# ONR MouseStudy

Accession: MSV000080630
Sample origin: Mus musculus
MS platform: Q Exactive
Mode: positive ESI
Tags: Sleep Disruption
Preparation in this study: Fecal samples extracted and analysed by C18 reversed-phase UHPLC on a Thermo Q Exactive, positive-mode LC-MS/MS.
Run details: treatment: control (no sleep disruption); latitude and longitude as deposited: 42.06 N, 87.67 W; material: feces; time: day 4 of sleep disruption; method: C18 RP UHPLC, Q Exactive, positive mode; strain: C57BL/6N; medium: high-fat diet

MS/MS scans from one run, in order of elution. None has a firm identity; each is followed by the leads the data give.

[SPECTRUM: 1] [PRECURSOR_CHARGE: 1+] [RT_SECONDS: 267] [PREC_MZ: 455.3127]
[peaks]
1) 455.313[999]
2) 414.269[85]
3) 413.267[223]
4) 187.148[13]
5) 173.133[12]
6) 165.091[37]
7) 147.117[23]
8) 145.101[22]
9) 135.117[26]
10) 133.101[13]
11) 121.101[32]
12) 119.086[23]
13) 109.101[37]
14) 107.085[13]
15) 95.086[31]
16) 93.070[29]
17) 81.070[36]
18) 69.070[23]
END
Ion formula C29H43O4+; adduct and structure open. This scan alone may not settle the call.

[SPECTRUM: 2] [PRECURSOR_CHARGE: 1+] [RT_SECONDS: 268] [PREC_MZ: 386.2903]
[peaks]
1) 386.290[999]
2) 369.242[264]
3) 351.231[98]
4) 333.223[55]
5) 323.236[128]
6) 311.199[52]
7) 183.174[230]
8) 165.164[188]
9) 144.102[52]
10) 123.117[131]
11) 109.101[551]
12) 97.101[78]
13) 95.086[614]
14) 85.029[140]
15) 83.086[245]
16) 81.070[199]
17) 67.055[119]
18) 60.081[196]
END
Best ion formula, uncertain: C21H40NO5+.

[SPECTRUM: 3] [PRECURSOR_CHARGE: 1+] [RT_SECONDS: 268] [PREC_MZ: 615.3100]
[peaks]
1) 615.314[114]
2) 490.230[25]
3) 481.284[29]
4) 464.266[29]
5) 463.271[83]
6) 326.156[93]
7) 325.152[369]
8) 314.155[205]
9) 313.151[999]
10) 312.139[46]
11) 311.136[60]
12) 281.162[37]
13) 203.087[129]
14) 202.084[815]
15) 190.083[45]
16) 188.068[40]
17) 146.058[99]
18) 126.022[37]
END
Fragment formulas: 312.139 C22H18NO+, 146.058 C7H9NNaO+. Likely Urobilinogen, CCC1=C(C)C(Cc2[nH]c(Cc3[nH]c(CC4NC(=O)C(C)=C4CC)c(C)c3CCC(=O)O)c(CCC(=O)O)c2C)NC1=O (C33H44N4O6, [M+Na]+). Likely class: Tetrapyrroles and derivatives.
Structure candidates for C33H44N4O6 [M+Na]+, most likely first: Urobilinogen, CCC1=C(C)C(Cc2[nH]c(Cc3[nH]c(CC4NC(=O)C(C)=C4CC)c(C)c3CCC(=O)O)c(CCC(=O)O)c2C)NC1=O 0.72; CCC1=C(C)C(Cc2[nH]c(Cc3[nH]c(CC4NC(=O)C(CC)=C4C)c(C)c3CCC(=O)O)c(CCC(=O)O)c2C)NC1=O 0.08; other 0.20

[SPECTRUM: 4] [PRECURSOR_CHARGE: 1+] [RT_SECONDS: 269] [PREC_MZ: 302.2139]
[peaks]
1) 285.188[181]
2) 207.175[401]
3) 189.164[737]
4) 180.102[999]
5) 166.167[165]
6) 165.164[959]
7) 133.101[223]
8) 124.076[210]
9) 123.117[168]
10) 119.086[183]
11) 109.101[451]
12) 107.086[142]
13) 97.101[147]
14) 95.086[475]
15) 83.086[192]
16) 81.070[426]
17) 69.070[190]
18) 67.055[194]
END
Best ion formula, uncertain: C16H32NO2S+. This scan alone may not settle the call.

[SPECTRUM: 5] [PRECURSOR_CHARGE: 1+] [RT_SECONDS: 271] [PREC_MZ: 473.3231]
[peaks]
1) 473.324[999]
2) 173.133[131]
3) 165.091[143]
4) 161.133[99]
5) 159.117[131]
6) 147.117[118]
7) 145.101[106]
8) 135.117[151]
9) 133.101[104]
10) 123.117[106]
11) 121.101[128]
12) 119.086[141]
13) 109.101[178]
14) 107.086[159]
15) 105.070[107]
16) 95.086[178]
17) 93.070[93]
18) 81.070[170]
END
Best ion formula, uncertain: C29H45O5+. This scan alone may not settle the call.
Structure candidates for C29H44O5 [M+H]+, most likely first: COc1cc(C)c(OC)c(CC=C(C)CC(O)C=C(C)CCCC(C)C(=O)CC2OC2(C)C)c1 0.04; COc1cc(C)c(OC)c(CC=C(C)CC(=O)C=C(C)CCCC(C)C(=O)CCC(C)(C)O)c1 0.04; COc1cc(C)c(OC)c(CC=C(C)CC(O)C=C(C)CCC=C(C)C2CC(O)C(C)(C)O2)c1 0.03; COc1cc(C)c(OC)c(CC=C(C)CC(=O)CC2(C)CCCC2(C)C(=O)CCC(C)(C)O)c1 0.03; other 0.86

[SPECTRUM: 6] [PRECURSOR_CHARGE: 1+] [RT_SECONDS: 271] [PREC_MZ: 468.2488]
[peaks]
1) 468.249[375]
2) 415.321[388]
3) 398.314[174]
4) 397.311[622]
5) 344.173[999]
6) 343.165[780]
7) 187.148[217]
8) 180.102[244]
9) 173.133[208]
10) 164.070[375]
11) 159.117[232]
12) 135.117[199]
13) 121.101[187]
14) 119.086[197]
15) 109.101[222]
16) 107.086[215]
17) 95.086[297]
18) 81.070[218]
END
By mass alone: 159.117 C12H15+, 109.101 C8H13+, 95.086 C7H11+.

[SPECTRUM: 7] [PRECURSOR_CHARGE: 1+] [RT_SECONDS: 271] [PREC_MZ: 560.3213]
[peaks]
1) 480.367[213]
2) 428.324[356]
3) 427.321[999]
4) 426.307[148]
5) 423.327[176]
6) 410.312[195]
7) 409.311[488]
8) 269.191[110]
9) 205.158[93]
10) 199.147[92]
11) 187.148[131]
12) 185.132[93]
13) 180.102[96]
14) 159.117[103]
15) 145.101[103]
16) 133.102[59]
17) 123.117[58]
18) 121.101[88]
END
Assigned ions: 480.367 C28H50NO5+, 423.327 C26H47O2S+, 409.311 C25H45O2S+. Ion formula C28H50NO8S+; adduct and structure open. Likely class: Steroids and steroid derivatives.

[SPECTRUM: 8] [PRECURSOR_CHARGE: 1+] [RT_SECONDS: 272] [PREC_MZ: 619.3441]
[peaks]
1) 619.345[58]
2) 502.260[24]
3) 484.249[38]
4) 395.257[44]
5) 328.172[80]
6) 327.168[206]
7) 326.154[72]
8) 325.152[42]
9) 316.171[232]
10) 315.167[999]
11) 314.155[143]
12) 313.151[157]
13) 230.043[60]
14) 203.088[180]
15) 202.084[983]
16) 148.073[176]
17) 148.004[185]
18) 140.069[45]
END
Likely Stercobilinogen, CCC1C(=O)NC(Cc2[nH]c(Cc3[nH]c(CC4NC(=O)C(C)C4CC)c(C)c3CCC(=O)O)c(CCC(=O)O)c2C)C1C (C33H48N4O6, [M+Na]+).
Structure candidates for C33H48N4O6 [M+Na]+, most likely first: Stercobilinogen, CCC1C(=O)NC(Cc2[nH]c(Cc3[nH]c(CC4NC(=O)C(C)C4CC)c(C)c3CCC(=O)O)c(CCC(=O)O)c2C)C1C 0.75; other 0.25

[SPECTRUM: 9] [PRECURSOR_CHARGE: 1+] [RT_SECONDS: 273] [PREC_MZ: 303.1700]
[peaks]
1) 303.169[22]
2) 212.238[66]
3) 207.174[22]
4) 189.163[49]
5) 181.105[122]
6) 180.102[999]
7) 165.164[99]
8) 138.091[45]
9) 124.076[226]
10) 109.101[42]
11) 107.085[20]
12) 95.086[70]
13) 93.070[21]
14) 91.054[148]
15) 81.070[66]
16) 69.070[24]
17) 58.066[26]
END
Fragments: 180.102 C10H14NO2+, 124.076 C7H10NO+, 91.054 C7H7+. Best ion formula, uncertain: C17H23N2O3+.

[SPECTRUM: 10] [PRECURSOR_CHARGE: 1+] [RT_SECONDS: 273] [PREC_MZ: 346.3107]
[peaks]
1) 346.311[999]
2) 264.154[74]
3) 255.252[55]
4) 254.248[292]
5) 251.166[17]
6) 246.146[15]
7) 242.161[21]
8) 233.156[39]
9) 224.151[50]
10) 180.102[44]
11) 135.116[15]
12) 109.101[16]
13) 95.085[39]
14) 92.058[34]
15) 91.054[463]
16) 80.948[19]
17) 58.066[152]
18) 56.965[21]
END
Main product ions: 254.248 C16H32NO+, 95.085 C7H11+, 91.054 C7H7+, 58.066 C3H8N+. Likely CC(=O)CCCCCCCCCCCC[N+](C)(C)Cc1ccccc1 or a close isomer (C23H40NO, [M]+). Likely class: Benzene and substituted derivatives.
Structure candidates for C23H40NO [M]+, most likely first: CC(=O)CCCCCCCCCCCC[N+](C)(C)Cc1ccccc1 0.75; other 0.25

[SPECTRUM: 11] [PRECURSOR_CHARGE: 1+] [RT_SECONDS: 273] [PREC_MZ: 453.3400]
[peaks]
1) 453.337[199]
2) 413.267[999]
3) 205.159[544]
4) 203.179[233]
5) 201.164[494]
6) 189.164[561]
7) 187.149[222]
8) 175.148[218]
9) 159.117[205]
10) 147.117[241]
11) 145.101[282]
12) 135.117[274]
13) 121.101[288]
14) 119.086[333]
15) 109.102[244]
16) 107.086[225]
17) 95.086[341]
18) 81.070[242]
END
Ion formula C30H45O3+; adduct and structure open. Likely class: Prenol lipids.

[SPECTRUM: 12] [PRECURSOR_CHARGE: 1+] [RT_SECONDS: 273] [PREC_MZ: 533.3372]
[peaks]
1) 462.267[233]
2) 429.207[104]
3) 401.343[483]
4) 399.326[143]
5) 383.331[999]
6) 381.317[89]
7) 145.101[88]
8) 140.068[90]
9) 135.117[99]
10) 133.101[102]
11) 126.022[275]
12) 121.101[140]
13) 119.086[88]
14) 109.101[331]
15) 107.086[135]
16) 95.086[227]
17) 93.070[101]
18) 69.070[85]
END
Candidate ion formulas, none certain: C33H45N2O4+ 0.17. By mass alone: 121.101 C9H13+, 109.101 C8H13+, 95.086 C7H11+.

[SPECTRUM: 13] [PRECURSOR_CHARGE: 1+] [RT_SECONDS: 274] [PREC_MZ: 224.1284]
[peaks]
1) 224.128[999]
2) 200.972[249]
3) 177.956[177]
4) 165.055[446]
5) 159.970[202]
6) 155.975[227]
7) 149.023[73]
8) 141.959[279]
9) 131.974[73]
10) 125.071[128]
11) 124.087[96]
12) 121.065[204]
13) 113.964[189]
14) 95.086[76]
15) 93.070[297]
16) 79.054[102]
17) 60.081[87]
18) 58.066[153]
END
Best ion formula, uncertain: C12H18NO3+.

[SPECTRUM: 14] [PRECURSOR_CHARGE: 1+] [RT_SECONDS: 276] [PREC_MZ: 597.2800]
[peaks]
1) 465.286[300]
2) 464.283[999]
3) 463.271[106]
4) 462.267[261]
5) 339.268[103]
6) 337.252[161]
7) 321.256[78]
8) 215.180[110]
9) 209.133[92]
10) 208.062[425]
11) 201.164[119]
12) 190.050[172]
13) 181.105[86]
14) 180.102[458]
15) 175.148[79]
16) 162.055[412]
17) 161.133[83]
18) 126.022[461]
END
By mass alone: 161.133 C12H17+.

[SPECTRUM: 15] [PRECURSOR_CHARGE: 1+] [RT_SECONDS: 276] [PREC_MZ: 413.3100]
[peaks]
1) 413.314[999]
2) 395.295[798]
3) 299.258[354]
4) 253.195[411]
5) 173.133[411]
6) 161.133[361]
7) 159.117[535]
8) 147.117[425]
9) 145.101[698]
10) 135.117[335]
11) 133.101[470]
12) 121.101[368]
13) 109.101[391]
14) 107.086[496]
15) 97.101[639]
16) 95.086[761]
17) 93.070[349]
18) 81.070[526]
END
By mass alone: 145.101 C11H13+, 97.101 C7H13+, 95.086 C7H11+.
